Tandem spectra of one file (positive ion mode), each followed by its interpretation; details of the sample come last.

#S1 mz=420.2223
strong (>30%): 95.0491 [C6H7O+] 109.0648 [C7H9O+] 133.1011 [C10H13+] 145.1012 [C11H13+] 153.0910 [C9H13O2+] 173.1324 [C13H17+] 191.1066 [C12H15O2+] 191.1429 [C13H19O+] 209.1536 [C13H21O2+] 363.1625
medium (5-30%): 107.0854 [C8H11+] 109.1011 [C8H13+] 121.1012 [C9H13+] 147.1167 [C11H15+]
What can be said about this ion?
Ion formula C19H34NO9+; adduct and structure open. RT = 148 s

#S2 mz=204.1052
strong (>30%): 81.0700 [C6H9+ (loss of C3H9NO2S)] 127.0752 [C7H11O2+ (loss of C2H7NS)] 187.0787 [C9H15O2S+ (loss of NH3)]
medium (5-30%): 60.0448 [C2H6NO+ (loss of C7H12OS)] 61.0110 [C2H5S+ (loss of C7H13NO2)] 84.9598 109.0648 [C7H9O+ (loss of C2H9NOS)] 116.9970 135.0075 144.9920 145.0317 [C6H9O2S+ (loss of C3H9N)] 158.1539 163.0026
weak (<5%): 157.0759
Which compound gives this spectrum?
Best ion formula, uncertain: C9H18NO2S+. RT = 116 s

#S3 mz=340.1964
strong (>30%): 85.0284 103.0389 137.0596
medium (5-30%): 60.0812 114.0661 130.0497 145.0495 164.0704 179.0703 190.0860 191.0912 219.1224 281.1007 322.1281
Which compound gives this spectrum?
Candidate ion formulas, none certain: C14H30NO8+ 0.33. Low-mass fragments fit 130.0497 C5H8NO3+, 114.0661 C4H8N3O+, 103.0389 C4H7O3+, 85.0284 C4H5O2+, 60.0812 C3H10N+. RT = 134 s

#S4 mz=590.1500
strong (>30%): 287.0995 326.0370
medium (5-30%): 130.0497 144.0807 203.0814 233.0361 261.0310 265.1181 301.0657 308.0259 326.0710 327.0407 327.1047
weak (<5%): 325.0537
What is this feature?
Low-mass fragments fit 144.0807 C10H10N+, 130.0497 C5H8NO3+. RT = 91 s

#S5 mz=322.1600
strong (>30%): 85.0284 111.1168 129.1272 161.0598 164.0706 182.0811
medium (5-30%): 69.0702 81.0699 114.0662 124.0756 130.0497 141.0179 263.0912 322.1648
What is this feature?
Candidate ion formulas, none certain: C12H24N3O7+ 0.42. Low-mass fragments fit 130.0497 C5H8NO3+, 129.1272 C8H17O+, 124.0756 C7H10NO+, 114.0662 C4H8N3O+, 111.1168 C8H15+, 85.0284 C4H5O2+, 81.0699 C6H9+, 69.0702 C5H9+. RT = 168 s

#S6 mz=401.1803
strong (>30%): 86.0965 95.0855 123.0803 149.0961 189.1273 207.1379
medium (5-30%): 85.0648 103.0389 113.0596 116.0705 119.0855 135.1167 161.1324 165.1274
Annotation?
Low-mass fragments fit 165.1274 C11H17O+, 161.1324 C12H17+, 149.0961 C10H13O+, 135.1167 C10H15+, 123.0803 C8H11O+, 119.0855 C9H11+, 116.0705 C5H10NO2+, 113.0596 C6H9O2+, 103.0389 C4H7O3+, 95.0855 C7H11+, 86.0965 C5H12N+, 85.0648 C5H9O+. RT = 134 s

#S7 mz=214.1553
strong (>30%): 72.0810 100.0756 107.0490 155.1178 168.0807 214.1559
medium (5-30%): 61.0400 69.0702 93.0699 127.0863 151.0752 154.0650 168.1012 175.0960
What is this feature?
Low-mass fragments fit 155.1178 C8H15N2O+, 127.0863 C6H11N2O+, 100.0756 C5H10NO+, 93.0699 C7H9+, 72.0810 C4H10N+, 69.0702 C5H9+. RT = 105 s

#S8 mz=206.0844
strong (>30%): 69.0338 [C4H5O+ (loss of C4H11NO2S)] 86.0601 [C4H8NO+ (loss of C4H8O2S)] 120.0477 [C4H10NOS+ (loss of C4H6O2)] 147.0472 [C6H11O2S+ (loss of C2H5NO)] 178.0497
medium (5-30%): 61.0400 84.9596 119.0161 [C4H7O2S+ (loss of C4H9NO)] 135.0075 146.0629 [C6H12NOS+ (loss of C2H4O2)] 147.0915 163.0026 163.0753 188.0726
What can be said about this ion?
C8H16NO3S+; most likely C8H15NO3S as [M+H]+. No structure assigned. RT = 92 s

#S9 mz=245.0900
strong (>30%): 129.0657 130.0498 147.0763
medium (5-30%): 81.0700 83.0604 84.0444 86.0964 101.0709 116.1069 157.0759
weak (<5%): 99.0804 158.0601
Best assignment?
Low-mass fragments fit 157.0759 C10H9N2+, 130.0498 C5H8NO3+, 129.0657 C5H9N2O2+, 101.0709 C4H9N2O+, 86.0964 C5H12N+, 84.0444 C4H6NO+, 83.0604 C4H7N2+, 81.0700 C6H9+. RT = 125 s

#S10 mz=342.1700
strong (>30%): 73.0286 [C3H5O2+] 99.0440 [C5H7O2+] 117.0545 [C5H9O3+]
medium (5-30%): 59.0495 [C3H7O+] 103.0390 [C4H7O3+] 103.0752 [C5H11O2+] 114.0371 114.0662 120.0444 [C7H6NO+] 131.0339 [C5H7O4+] 161.0810 [C7H13O4+ (loss of C13H11N)] 166.0859 [C9H12NO2+ (loss of C11H12O2)] 205.1066 279.1433
What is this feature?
Best ion formula, uncertain: C20H24NO4+. RT = 122 s

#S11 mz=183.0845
strong (>30%): 107.0490 [C7H7O+ (loss of C3H8S)]
medium (5-30%): 79.0543 [C6H7+ (loss of C4H8OS)] 108.0523
weak (<5%): 95.0491
What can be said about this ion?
Best ion formula, uncertain: C10H15OS+. RT = 102 s

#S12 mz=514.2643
strong (>30%): 239.1792 [C18H23+] 285.1843 [C19H25O2+]
medium (5-30%): 81.0700 [C6H9+] 107.0855 [C8H11+] 109.1012 [C8H13+] 131.0854 [C10H11+] 141.0182 [C6H5O4+] 183.1171 [C14H15+] 211.1485 [C16H19+] 229.1224 [C15H17O2+] 257.1895 [C18H25O+] 267.1738 [C19H23O+] 286.1873 303.1945 [C19H27O3+]
Which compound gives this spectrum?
C25H40NO10+; most likely C25H36O10 as [M+NH4]+. No structure assigned. RT = 177 s

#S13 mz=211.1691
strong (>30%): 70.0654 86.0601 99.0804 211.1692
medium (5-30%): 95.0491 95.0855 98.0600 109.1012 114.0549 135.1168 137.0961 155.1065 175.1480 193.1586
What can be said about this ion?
Precursor loses H2O to 193.1586, 2 H2O to 175.1480, C4H8 to 155.1065. Low-mass fragments fit 155.1065 C9H15O2+, 137.0961 C9H13O+, 135.1168 C10H15+, 109.1012 C8H13+, 99.0804 C6H11O+, 95.0855 C7H11+, 95.0491 C6H7O+. RT = 112 s

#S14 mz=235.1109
strong (>30%): 140.0705 [C7H10NO2+ (loss of C2H9NOS)] 147.0474 [C6H11O2S+ (loss of C3H8N2O)] 235.1109 [C9H19N2O3S+ precursor]
medium (5-30%): 69.0338 [C4H5O+ (loss of C5H14N2O2S)] 86.0601 [C4H8NO+ (loss of C5H11NO2S)] 87.0441 [C4H7O2+ (loss of C5H12N2OS)] 107.0855 [C8H11+ (loss of CH8N2O3S)] 115.0866 [C5H11N2O+ (loss of C4H8O2S)] 119.0161 [C4H7O2S+ (loss of C5H12N2O)] 120.0476 [C4H10NOS+ (loss of C5H9NO2)] 130.0651 [C9H8N+ (loss of H11NO3S)] 164.0739 [C6H14NO2S+ (loss of C3H5NO)] 188.0740 [C8H14NO2S+ (loss of CH5NO)] 217.1001 [C9H17N2O2S+ (loss of H2O)]
What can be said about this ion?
C9H19N2O3S+; most likely C9H18N2O3S as [M+H]+. No structure assigned. RT = 154 s

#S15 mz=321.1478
strong (>30%): 114.0549 [C5H8NO2+] 123.0804 [C8H11O+ (loss of C5H14N2O4S)] 141.0909 [C8H13O2+ (loss of C5H12N2O3S)] 191.0848 [C7H15N2O2S+ (loss of C6H10O3)] 217.0894 [C10H17O3S+ (loss of C3H8N2O2)] 303.1364 [C13H23N2O4S+ (loss of H2O)]
medium (5-30%): 97.0648 [C6H9O+] 120.0478 [C4H10NOS+] 122.0270 [C3H8NO2S+ (loss of C10H17NO3)] 130.0499 [C5H8NO3+ (loss of C8H17NO2S)] 135.0804 [C9H11O+ (loss of C4H14N2O4S)] 149.0744 [C5H13N2OS+ (loss of C8H12O4)] 163.0754 [C10H11O2+ (loss of C3H14N2O3S)] 199.0785 [C10H15O2S+ (loss of C3H10N2O3)]
What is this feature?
Best ion formula, uncertain: C13H25N2O5S+. RT = 143 s

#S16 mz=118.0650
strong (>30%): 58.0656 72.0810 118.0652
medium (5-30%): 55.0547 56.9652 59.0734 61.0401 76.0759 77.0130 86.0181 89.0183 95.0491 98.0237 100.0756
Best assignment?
Best ion formula, uncertain: C8H8N+. RT = 102 s

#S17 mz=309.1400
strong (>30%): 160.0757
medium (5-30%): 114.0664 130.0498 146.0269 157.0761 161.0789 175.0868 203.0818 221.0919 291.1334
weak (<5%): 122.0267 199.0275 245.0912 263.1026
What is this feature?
Candidate ion formulas, none certain: C10H21N4O7+ 0.21. Low-mass fragments fit 130.0498 C5H8NO3+, 114.0664 C4H8N3O+. RT = 117 s

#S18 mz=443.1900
strong (>30%): 259.0850 [C14H13NO4+•] 443.1950 [C20H28N4NaO6+ precursor]
medium (5-30%): 171.0328 189.0434 207.0539 241.0745 277.0955 [C15H14N2NaO2+ (loss of C5H14N2O4)]
weak (<5%): 103.0389 [C4H7O3+] 145.0173 163.0278 260.0881
Annotation?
Best ion formula, uncertain: C20H28N4NaO6+. This ion alone may not settle the call. RT = 148 s

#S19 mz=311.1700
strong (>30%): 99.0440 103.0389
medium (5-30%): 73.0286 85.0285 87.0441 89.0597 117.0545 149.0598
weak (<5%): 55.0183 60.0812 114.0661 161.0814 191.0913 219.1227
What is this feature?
Candidate ion formulas, none certain: C13H27O8+ 0.81. If right, neutral C13H26O8, [M+H]+. Assuming C13H27O8+: assigned ions: 149.0598 C9H9O2+, 117.0545 C5H9O3+, 103.0389 C4H7O3+, 99.0440 C5H7O2+, 89.0597 C4H9O2+, 87.0441 C4H7O2+, 85.0285 C4H5O2+, 73.0286 C3H5O2+. RT = 130 s

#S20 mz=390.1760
strong (>30%): 197.1171 [C11H17O3+ (loss of C6H11NO6)]
medium (5-30%): 85.0284 [C4H5O2+] 107.0855 [C8H11+] 121.1011 [C9H13+] 135.1167 [C10H15+] 141.0182 [C6H5O4+] 149.0234 [C8H5O3+] 151.0753 [C9H11O2+] 177.1638 [C13H21+] 178.1671 179.1066 [C11H15O2+] 198.1207
weak (<5%): 197.0804 [C10H13O4+ (loss of C7H15NO5)] 373.1486 [C17H25O9+ (loss of NH3)]
Which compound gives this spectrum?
C17H28NO9+; most likely C17H24O9 as [M+NH4]+. No structure assigned. RT = 143 s

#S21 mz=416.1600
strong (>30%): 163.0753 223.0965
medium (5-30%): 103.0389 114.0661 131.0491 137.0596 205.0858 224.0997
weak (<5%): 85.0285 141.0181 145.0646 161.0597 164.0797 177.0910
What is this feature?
Candidate ion formulas, none certain: C24H22N3O4+ 0.59. If right, neutral C24H21N3O4, [M+H]+. Assuming C24H22N3O4+: fragments: 223.0965 C12H15O4+, 205.0858 C12H13O3+, 163.0753 C10H11O2+, 137.0596 C8H9O2+, 131.0491 C9H7O+, 114.0661 C4H8N3O+, 103.0389 C4H7O3+. RT = 139 s

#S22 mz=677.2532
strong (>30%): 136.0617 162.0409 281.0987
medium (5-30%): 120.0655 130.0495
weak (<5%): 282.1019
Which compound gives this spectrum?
Low-mass fragments fit 162.0409 C6H4N5O+, 136.0617 C5H6N5+, 130.0495 C5H8NO3+, 120.0655 C4H10NO3+. RT = 93 s

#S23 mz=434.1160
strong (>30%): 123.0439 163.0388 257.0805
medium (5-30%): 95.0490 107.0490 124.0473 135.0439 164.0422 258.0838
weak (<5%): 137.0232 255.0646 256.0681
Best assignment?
Ion formula C21H21O10+; adduct and structure open. The selected precursor is its M+1 isotope peak. RT = 165 s

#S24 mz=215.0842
strong (>30%): 70.0654 [C4H8N+ (loss of C5H7NO2S)] 116.0706 [C5H10NO2+ (loss of C4H5NS)]
medium (5-30%): 72.0811 [C4H10N+ (loss of C5H5NO2S)] 100.0214 [C4H6NS+ (loss of C5H9NO2)] 133.1008 215.0841 [C9H15N2O2S+ precursor]
weak (<5%): 81.0699 95.0855 [C7H11+ (loss of C2H4N2O2S)] 105.0699 [C8H9+ (loss of CH6N2O2S)] 109.0648 [C7H9O+ (loss of C2H6N2OS)] 128.1067 151.0756 [C9H11O2+ (loss of H4N2S)] 151.1116 198.0587
Best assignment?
Best ion formula, uncertain: C9H15N2O2S+. RT = 119 s

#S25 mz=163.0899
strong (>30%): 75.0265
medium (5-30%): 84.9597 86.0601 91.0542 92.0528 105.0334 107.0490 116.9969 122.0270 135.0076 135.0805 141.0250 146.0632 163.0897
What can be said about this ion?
Candidate ion formulas, none certain: C6H15N2OS+ 0.41. Low-mass fragments fit 86.0601 C4H8NO+. RT = 123 s

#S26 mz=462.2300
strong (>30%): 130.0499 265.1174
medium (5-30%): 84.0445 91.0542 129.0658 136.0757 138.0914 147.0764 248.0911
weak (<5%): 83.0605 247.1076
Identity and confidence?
Low-mass fragments fit 147.0764 C5H11N2O3+, 138.0914 C8H12NO+, 136.0757 C8H10NO+, 130.0499 C5H8NO3+, 129.0658 C5H9N2O2+, 91.0542 C7H7+, 84.0445 C4H6NO+. RT = 89 s

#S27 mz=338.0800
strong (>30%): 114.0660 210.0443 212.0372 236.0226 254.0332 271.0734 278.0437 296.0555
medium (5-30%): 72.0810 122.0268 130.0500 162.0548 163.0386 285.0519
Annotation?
Low-mass fragments fit 130.0500 C5H8NO3+, 114.0660 C4H8N3O+, 72.0810 C4H10N+. RT = 103 s

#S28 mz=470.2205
strong (>30%): 122.0269 [C3H8NO2S+] 331.1898 [C20H27O4+ (loss of C3H9NO3S)] 452.2099 [C23H34NO6S+ (loss of H2O)]
medium (5-30%): 132.0113 [C4H6NO2S+] 199.1479 [C15H19+] 267.1741 [C19H23O+] 277.1582 [C20H21O+ (loss of C3H15NO6S)] 295.1684 [C20H23O2+ (loss of C3H13NO5S)] 313.1790 [C20H25O3+ (loss of C3H11NO4S)] 332.1932 434.1994 [C23H32NO5S+ (loss of 2 H2O)] 470.2202 [C23H36NO7S+ precursor]
weak (<5%): 217.1585 [C15H21O+] 453.2122
What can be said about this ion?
C23H36NO7S+; most likely C23H35NO7S as [M+H]+. No structure assigned. RT = 160 s

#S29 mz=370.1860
strong (>30%): 122.0269 144.0655 [C6H10NO3+] 352.1755 [C18H26NO6+ (loss of H2O)]
medium (5-30%): 69.0701 [C5H9+] 85.0284 [C4H5O2+] 88.0393 [C3H6NO2+] 114.0661 130.0498 [C5H8NO3+] 149.0629 164.0375 195.0993 208.0462 288.1585 [C17H22NO3+ (loss of CH6O4)] 306.1693 [C17H24NO4+ (loss of CH2O2 + H2O)]
Annotation?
C18H28NO7+; most likely C18H27NO7 as [M+H]+. No structure assigned. RT = 165 s

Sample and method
Sample origin: Homo sapiens
Acquired on: Q Exactive
Study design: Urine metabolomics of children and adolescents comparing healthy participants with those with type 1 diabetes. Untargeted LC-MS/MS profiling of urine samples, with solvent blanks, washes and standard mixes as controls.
Preparation in this study: Urine analyzed by C18 reversed-phase UHPLC on a Q Exactive mass spectrometer in positive ionization mode.
Sample metadata: method: C18 RP-UHPLC positive mode, Q Exactive; material: urine; clinical group: type 1 diabetes
Study: SEED Grants - - Urine
